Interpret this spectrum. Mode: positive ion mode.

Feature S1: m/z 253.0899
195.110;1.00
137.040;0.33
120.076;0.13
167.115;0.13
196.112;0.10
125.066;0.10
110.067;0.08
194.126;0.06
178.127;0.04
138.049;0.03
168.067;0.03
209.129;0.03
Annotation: The ion is C10H13N4O4+. A better scan would help confirm this. Some main peaks are unassigned, so the spectrum may be mixed. It comes off at 29 s.

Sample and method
Source given for the study: animalia
Acquired on: maXis
Preparation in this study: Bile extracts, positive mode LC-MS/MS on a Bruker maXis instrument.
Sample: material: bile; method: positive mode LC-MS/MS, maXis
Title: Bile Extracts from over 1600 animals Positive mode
Tags: Bile Acids, Animals, Bile Salts
